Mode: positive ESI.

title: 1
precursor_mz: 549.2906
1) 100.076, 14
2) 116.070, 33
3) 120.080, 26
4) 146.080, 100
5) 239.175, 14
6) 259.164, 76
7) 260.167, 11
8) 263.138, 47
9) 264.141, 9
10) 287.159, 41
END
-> By mass alone: 116.070 C5H10NO2+. Retention time: 218 s.

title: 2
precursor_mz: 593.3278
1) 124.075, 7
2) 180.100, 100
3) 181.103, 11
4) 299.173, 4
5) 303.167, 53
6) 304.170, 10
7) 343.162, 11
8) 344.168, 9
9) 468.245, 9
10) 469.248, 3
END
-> [M+H]+ of C33H44N4O6; best candidate, uncertain: Urobilinogen, CCC1=C(C)C(Cc2[nH]c(Cc3[nH]c(CC4NC(=O)C(C)=C4CC)c(C)c3CCC(=O)O)c(CCC(=O)O)c2C)NC1=O. Likely class: Tetrapyrroles and derivatives. A better scan would help confirm this. (p = 0.58). Retention time: 323 s.
Candidates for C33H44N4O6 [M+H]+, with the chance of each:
- Urobilinogen, CCC1=C(C)C(Cc2[nH]c(Cc3[nH]c(CC4NC(=O)C(C)=C4CC)c(C)c3CCC(=O)O)c(CCC(=O)O)c2C)NC1=O (0.58)
- CCC1=C(C)C(Cc2[nH]c(Cc3[nH]c(CC4NC(=O)C(CC)=C4C)c(C)c3CCC(=O)O)c(CCC(=O)O)c2C)NC1=O (0.05)
- something else (0.37)
Peaks:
- 124.075 C7H10NO+
- 468.245 C26H34N3O5+ (loss of C7H11NO)

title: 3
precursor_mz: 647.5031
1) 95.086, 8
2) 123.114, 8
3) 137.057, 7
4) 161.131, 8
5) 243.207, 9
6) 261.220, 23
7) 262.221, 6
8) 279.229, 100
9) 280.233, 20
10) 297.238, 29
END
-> Ion formula probably C36H71O9+. (p = 0.57). Retention time: 368 s.
Peaks:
- 95.086 C7H11+
- 161.131 C12H17+
- 243.207 C18H27+
- 261.220 C18H29O+
- 279.229 C18H31O2+

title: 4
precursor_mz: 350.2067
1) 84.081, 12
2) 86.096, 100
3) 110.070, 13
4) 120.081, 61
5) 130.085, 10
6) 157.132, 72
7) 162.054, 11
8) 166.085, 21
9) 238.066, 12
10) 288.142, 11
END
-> [M+H]+ of C18H27N3O4; a weak lead is Ala-Leu-Phe, CC(C)CC(NC(=O)C(C)N)C(=O)NC(Cc1ccccc1)C(=O)O or something close to it. A better scan would help confirm this. (p = 0.51). Retention time: 204 s.
Candidates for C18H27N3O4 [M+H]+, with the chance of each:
- Ala-Leu-Phe, CC(C)CC(NC(=O)C(C)N)C(=O)NC(Cc1ccccc1)C(=O)O (0.08)
- Ala-Ile-Phe, CCC(C)C(NC(=O)C(C)N)C(=O)NC(Cc1ccccc1)C(=O)O (0.06)
- Leu-Ala-Phe, CC(C)CC(N)C(=O)NC(C)C(=O)NC(Cc1ccccc1)C(=O)O (0.06)
- something else (0.80)
Peaks:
- 84.081 C5H10N+
- 86.096 C5H12N+
- 110.070 C5H8N3+
- 120.081 C8H10N+
- 130.085 C6H12NO2+
- 157.132 C8H17N2O+ (loss of C10H11NO3)
- 162.054 C9H8NO2+ (loss of C9H20N2O2)
- 166.085 C9H12NO2+ (loss of C9H16N2O2)

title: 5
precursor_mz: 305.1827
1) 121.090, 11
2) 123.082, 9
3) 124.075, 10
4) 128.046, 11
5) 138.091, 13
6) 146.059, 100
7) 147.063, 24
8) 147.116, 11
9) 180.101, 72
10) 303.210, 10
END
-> Formula candidates: C17H25N2O3+ 0.11. By mass alone: 123.082 C8H11O+. Retention time: 243 s.

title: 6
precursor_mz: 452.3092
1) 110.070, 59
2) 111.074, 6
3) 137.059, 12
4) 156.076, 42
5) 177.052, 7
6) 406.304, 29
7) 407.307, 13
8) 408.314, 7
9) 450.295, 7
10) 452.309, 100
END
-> Likely formula C24H41N3O5 ([M+H]+, ion C24H42N3O5+). Likely class: Carboxylic acids and derivatives. (p = 0.89). Retention time: 266 s.
Candidates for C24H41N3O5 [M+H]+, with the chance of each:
- O=C(O)CCCCCCCCCCCCCCCCC(=O)NC(Cc1cnc[nH]1)C(=O)O (in silico) (0.12)
- O=C(CCCCCCCC1OC1CCCCCCCCO)NC(Cc1cnc[nH]1)C(=O)O (in silico) (0.04)
- something else (0.84)
Peaks:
- 110.070 C5H8N3+
- 137.059 C8H9O2+
- 156.076 C6H10N3O2+
- 406.304 C23H40N3O3+ (loss of CH2O2)
- 452.309 precursor

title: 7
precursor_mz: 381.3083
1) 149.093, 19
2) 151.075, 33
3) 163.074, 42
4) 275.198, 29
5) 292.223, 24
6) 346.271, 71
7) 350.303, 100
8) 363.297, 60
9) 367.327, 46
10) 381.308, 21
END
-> The ion is C22H41N2O3+. A better scan would help confirm this. (p = 0.94). Retention time: 316 s.
Peaks:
- 151.075 C9H11O2+
- 163.074 C10H11O2+
- 292.223 C18H30NO2+ (loss of C4H11NO)
- 346.271 C22H36NO2+ (loss of H2O + NH3)
- 363.297 C22H39N2O2+ (loss of H2O)
- 381.308 precursor

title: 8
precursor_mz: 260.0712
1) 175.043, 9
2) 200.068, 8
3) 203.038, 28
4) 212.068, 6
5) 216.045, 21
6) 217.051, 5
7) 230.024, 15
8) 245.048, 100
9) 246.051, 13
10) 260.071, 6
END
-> Likely formula C14H13NO2S ([M+H]+, ion C14H14NO2S+). (p = 0.88). Retention time: 357 s.
Peaks:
- 200.068 C12H10NO2+ (loss of C2H4S)
- 212.068 C13H10NO2+ (loss of CH4S)
- 216.045 C12H10NOS+ (loss of C2H4O)
- 230.024 C12H8NO2S+ (loss of C2H6)
- 260.071 precursor

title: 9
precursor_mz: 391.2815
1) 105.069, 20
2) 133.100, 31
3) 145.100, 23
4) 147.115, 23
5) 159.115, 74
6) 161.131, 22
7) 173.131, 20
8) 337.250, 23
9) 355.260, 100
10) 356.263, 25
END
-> The ion is C24H39O4+. Likely class: Steroids and steroid derivatives. A better scan would help confirm this. (p = 0.98). Retention time: 305 s.
Peaks:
- 105.069 C8H9+
- 133.100 C10H13+
- 145.100 C11H13+
- 147.115 C11H15+
- 159.115 C12H15+
- 161.131 C12H17+
- 173.131 C13H17+
- 337.250 C24H33O+ (loss of 3 H2O)
- 355.260 C24H35O2+ (loss of 2 H2O)

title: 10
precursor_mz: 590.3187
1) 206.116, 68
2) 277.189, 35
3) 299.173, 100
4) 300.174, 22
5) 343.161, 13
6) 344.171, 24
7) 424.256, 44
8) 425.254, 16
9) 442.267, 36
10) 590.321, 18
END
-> Likely formula C34H43N3O6 ([M+H]+, ion C34H44N3O6+). A better scan would help confirm this. (p = 0.85). Retention time: 265 s.
Candidates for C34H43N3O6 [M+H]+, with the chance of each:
- O=C(CCc1ccc(O)cc1)NCCCCN(CCCNC(=O)CCc1ccc(O)cc1)C(=O)CCc1ccc(O)cc1 (in silico) (0.16)
- something else (0.84)
Peaks:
- 206.116 C12H16NO2+
- 277.189 C16H25N2O2+
- 299.173 C18H23N2O2+
- 343.161 C19H23N2O4+
- 424.256 C25H34N3O3+ (loss of C9H10O3)
- 442.267 C25H36N3O4+ (loss of C9H8O2)
- 590.321 precursor

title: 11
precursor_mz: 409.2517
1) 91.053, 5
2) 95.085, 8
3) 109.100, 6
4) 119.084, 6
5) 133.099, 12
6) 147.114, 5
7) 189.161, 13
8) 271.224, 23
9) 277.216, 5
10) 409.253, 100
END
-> Ion formula probably C23H37O6+. A better scan would help confirm this. (p = 0.64). Retention time: 336 s.
Peaks:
- 91.053 C7H7+
- 95.085 C7H11+
- 109.100 C8H13+
- 119.084 C9H11+
- 133.099 C10H13+
- 189.161 C14H21+
- 271.224 C16H31O3+ (loss of C7H6O3)
- 277.216 C18H29O2+ (loss of C5H8O4)
- 409.253 precursor

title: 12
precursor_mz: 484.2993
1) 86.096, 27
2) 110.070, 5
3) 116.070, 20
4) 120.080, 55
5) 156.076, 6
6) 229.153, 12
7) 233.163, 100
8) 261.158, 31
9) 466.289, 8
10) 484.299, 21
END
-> Formula candidates: C24H42N3O7+ 0.44. By mass alone: 116.070 C5H10NO2+, 86.096 C5H12N+. Retention time: 238 s.

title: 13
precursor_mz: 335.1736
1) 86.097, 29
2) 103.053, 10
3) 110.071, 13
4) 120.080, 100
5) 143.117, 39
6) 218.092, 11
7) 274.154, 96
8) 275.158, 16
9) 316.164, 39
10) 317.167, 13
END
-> Ion formula probably C16H23N4O4+. A better scan would help confirm this. (p = 0.79). Retention time: 209 s.
Candidates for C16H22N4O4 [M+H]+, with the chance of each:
- COc1cc(C=CC(=O)NC2CCCN2C(=N)N)cc(OC)c1O (in silico) (0.10)
- something else (0.90)
Peaks:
- 86.097 C5H12N+
- 103.053 C8H7+
- 110.071 C5H8N3+
- 120.080 C8H10N+
- 143.117 C7H15N2O+ (loss of C9H8N2O3)
- 218.092 C11H12N3O2+ (loss of C5H11NO2)
- 274.154 C15H20N3O2+ (loss of CH3NO2)

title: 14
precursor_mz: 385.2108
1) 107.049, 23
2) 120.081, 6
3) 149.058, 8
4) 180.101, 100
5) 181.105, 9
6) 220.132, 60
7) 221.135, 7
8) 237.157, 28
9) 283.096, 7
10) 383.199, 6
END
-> The ion is C22H29N2O4+. A better scan would help confirm this. (p = 0.96). Retention time: 225 s.
Peaks:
- 107.049 C7H7O+
- 120.081 C8H10N+
- 149.058 C9H9O2+
- 180.101 C10H14NO2+
- 220.132 C13H18NO2+ (loss of C9H11NO2)
- 237.157 C13H21N2O2+ (loss of C9H8O2)
- 283.096 C17H15O4+ (loss of C5H14N2)

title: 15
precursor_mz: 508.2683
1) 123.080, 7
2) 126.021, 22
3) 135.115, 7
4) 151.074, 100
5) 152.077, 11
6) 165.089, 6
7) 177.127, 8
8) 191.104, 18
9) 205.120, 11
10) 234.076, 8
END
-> Likely formula C27H41NO6S ([M+H]+, ion C27H42NO6S+). Likely class: Prenol lipids. (p = 0.88). Retention time: 349 s.
Candidates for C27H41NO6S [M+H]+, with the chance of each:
- CC(=CCCC1(C)CCc2cc(O)c(C)c(C)c2O1)CCC=C(C)CCC(=O)NCCS(=O)(=O)O (in silico) (0.21)
- something else (0.79)
Peaks:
- 123.080 C8H11O+
- 126.021 C2H8NO3S+
- 135.115 C10H15+
- 151.074 C9H11O2+
- 165.089 C10H13O2+
- 177.127 C12H17O+
- 191.104 C12H15O2+
- 205.120 C13H17O2+
- 234.076 C12H12NO4+

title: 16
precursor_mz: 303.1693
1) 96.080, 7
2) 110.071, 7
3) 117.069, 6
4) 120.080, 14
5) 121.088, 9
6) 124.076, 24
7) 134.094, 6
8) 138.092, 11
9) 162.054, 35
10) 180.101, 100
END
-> Ion formula probably C17H23N2O3+. A better scan would help confirm this. (p = 0.73). Retention time: 216 s.
Peaks:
- 96.080 C6H10N+
- 117.069 C9H9+ (loss of C8H14N2O3)
- 120.080 C8H10N+ (loss of C9H13NO3)
- 124.076 C7H10NO+ (loss of C10H13NO2)
- 134.094 C9H12N+ (loss of C8H11NO3)
- 138.092 C8H12NO+ (loss of C9H11NO2)
- 162.054 C9H8NO2+ (loss of C8H15NO)
- 180.101 C10H14NO2+ (loss of C7H9NO)

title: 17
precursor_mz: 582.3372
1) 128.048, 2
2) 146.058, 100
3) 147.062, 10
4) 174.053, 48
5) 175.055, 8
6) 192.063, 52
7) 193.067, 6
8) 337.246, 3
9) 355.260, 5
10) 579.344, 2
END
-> Ion formula probably C34H48NO7+. (p = 0.51). Retention time: 349 s.
Peaks:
- 146.058 C9H8NO+
- 174.053 C10H8NO2+
- 192.063 C10H10NO3+
- 355.260 C24H35O2+

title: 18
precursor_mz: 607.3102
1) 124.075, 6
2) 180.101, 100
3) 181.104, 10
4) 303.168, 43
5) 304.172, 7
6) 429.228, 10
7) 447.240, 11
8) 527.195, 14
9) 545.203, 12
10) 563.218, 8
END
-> Likely formula C33H42N4O7 ([M+H]+, ion C33H43N4O7+). Likely class: Tetrapyrroles and derivatives. (p = 0.85). Retention time: 278 s.
Peaks:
- 124.075 C7H10NO+
- 180.101 C10H14NO2+

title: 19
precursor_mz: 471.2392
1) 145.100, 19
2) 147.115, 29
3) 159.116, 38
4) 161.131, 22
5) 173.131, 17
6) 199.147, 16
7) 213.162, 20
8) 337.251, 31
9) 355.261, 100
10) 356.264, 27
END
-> Ion formula probably C24H39O7S+. Likely class: Steroids and steroid derivatives. (p = 0.74). Retention time: 276 s.
Peaks:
- 145.100 C11H13+
- 147.115 C11H15+
- 159.116 C12H15+
- 161.131 C12H17+
- 173.131 C13H17+
- 199.147 C15H19+
- 213.162 C16H21+
- 337.251 C21H37OS+ (loss of C3H2O6)

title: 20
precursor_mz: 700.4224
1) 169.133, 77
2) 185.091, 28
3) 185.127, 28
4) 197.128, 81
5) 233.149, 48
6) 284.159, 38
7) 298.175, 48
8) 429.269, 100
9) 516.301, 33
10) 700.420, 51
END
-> Ion formula probably C32H58N7O10+. (p = 0.59). Retention time: 221 s.
Peaks:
- 169.133 C9H17N2O+
- 185.091 C8H13N2O3+
- 185.127 C9H17N2O2+
- 197.128 C10H17N2O2+
- 700.420 precursor

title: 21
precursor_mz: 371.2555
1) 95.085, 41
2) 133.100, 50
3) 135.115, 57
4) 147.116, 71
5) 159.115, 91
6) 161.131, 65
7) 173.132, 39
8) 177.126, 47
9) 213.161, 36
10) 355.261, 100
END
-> The ion is C24H35O3+. Likely class: Steroids and steroid derivatives. (p = 0.96). Retention time: 273 s.
Peaks:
- 95.085 C7H11+
- 133.100 C10H13+
- 135.115 C10H15+
- 147.116 C11H15+
- 159.115 C12H15+
- 161.131 C12H17+
- 173.132 C13H17+ (loss of C11H18O3)
- 177.126 C12H17O+ (loss of C12H18O2)
- 213.161 C16H21+ (loss of C8H14O3)

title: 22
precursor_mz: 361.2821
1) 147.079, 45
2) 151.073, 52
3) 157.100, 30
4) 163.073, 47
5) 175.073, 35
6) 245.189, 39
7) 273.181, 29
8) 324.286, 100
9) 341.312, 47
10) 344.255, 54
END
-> The ion is C22H37N2O2+. (p = 0.96). Retention time: 301 s.
Peaks:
- 147.079 C10H11O+
- 151.073 C9H11O2+
- 157.100 C12H13+
- 175.073 C11H11O2+ (loss of C11H26N2)
- 245.189 C17H25O+ (loss of C5H12N2O)
- 273.181 C18H25O2+ (loss of C4H12N2)
- 344.255 C22H34NO2+ (loss of NH3)

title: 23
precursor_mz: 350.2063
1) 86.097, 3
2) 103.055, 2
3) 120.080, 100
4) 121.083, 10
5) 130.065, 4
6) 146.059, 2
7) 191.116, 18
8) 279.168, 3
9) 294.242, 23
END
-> [M+H]+ of C18H27N3O4; a weak lead is Ala-Phe-Leu, CC(C)CC(NC(=O)C(Cc1ccccc1)NC(=O)C(C)N)C(=O)O or something close to it. (p = 0.51). Retention time: 207 s.
Peaks:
- 120.080 C8H10N+
- 191.116 C11H15N2O+ (loss of C7H13NO3)

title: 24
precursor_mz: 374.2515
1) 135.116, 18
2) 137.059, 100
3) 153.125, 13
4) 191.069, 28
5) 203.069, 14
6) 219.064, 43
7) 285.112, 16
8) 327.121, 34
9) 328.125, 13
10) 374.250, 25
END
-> Ion formula probably C19H36NO6+. A better scan would help confirm this. (p = 0.79). Retention time: 234 s.
Peaks:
- 135.116 C10H15+
- 137.059 C8H9O2+
- 153.125 C10H17O+
- 191.069 C11H11O3+ (loss of C8H25NO3)
- 203.069 C12H11O3+ (loss of C7H25NO3)
- 374.250 precursor

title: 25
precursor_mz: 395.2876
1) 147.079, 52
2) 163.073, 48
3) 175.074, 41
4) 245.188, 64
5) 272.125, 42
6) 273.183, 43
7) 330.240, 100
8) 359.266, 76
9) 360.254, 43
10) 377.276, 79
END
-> Likely formula C22H38N2O4 ([M+H]+, ion C22H39N2O4+). A better scan would help confirm this. (p = 0.74). Retention time: 292 s.
Peaks:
- 147.079 C10H11O+
- 163.073 C10H11O2+
- 175.074 C11H11O2+
- 245.188 C17H25O+ (loss of C5H14N2O3)
- 330.240 C21H32NO2+ (loss of CH7NO2)
- 359.266 C22H35N2O2+ (loss of 2 H2O)
- 360.254 C22H34NO3+ (loss of H2O + NH3)
- 377.276 C22H37N2O3+ (loss of H2O)

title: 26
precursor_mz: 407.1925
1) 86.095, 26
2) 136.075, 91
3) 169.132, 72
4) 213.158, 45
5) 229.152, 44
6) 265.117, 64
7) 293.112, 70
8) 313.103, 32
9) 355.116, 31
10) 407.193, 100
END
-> Likely formula C22H28N2O4 ([M+Na]+, ion C22H28N2NaO4+). Another ion of the same compound would help confirm this. (p = 0.84). Retention time: 239 s.
Peaks:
- 86.095 C5H12N+
- 136.075 C8H10NO+
- 293.112 C17H18NaO3+ (loss of C5H10N2O)
- 407.193 precursor

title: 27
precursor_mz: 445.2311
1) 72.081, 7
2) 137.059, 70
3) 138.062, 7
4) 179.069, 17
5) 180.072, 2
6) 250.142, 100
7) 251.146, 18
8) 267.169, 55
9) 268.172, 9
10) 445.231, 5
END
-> [M+H]+ of C24H32N2O6; best candidate, uncertain: JBIR-94, COc1cc(CCC(=O)NCCCCNC(=O)CCc2ccc(O)c(OC)c2)ccc1O. Likely class: Phenols. (p = 0.69). Retention time: 232 s.
Candidates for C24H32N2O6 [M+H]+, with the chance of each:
- JBIR-94, COc1cc(CCC(=O)NCCCCNC(=O)CCc2ccc(O)c(OC)c2)ccc1O (0.69)
- something else (0.31)
Peaks:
- 72.081 C4H10N+
- 137.059 C8H9O2+
- 179.069 C10H11O3+
- 250.142 C14H20NO3+ (loss of C10H13NO3)
- 267.169 C14H23N2O3+ (loss of C10H10O3)
- 445.231 precursor

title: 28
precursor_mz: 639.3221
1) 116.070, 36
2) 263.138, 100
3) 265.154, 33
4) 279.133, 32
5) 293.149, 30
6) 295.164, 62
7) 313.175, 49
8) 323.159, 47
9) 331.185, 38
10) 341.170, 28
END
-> Likely formula C30H46N4O11 ([M+H]+, ion C30H47N4O11+). Likely class: Carboxylic acids and derivatives. A better scan would help confirm this. (p = 0.89). Retention time: 206 s.
Candidates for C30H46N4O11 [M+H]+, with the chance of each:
- CC(C)CC(NC(=O)C(NCC(=O)C(O)C(O)C(O)CO)C(C)O)C(=O)NC(Cc1ccccc1)C(=O)N1CCCC1C(=O)O (in silico) (0.15)
- something else (0.85)
Peaks:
- 116.070 C5H10NO2+
- 263.138 C14H19N2O3+
- 265.154 C14H21N2O3+
- 279.133 C14H19N2O4+
- 293.149 C15H21N2O4+
- 295.164 C15H23N2O4+

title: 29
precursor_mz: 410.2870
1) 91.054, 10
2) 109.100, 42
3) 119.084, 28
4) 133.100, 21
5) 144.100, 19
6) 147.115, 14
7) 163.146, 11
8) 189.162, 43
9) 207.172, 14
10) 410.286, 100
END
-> Likely formula C23H39NO5 ([M+H]+, ion C23H40NO5+). (p = 0.81). Retention time: 332 s.
Peaks:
- 91.054 C7H7+
- 109.100 C8H13+
- 119.084 C9H11+
- 133.100 C10H13+
- 144.100 C7H14NO2+
- 147.115 C11H15+
- 163.146 C12H19+
- 189.162 C14H21+
- 207.172 C14H23O+
- 410.286 precursor

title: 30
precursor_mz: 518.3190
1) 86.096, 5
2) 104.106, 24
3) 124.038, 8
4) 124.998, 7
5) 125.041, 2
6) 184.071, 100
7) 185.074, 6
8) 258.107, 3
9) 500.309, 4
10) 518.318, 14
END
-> Likely formula C26H48NO7P ([M+H]+, ion C26H49NO7P+). Likely class: Glycerophospholipids. (p = 0.88). Retention time: 367 s.
Peaks:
- 86.096 C5H12N+
- 104.106 C5H14NO+
- 124.038 C6H6NO2+
- 124.998 C2H6O4P+
- 184.071 C5H15NO4P+
- 500.309 C26H47NO6P+ (loss of H2O)
- 518.318 precursor

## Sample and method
Organism: Mus musculus
MS platform: maXis
Preparation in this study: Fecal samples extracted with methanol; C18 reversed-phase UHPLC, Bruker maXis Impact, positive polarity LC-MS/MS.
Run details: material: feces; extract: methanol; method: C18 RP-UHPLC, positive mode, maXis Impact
Project: SEED Mouse Fecal
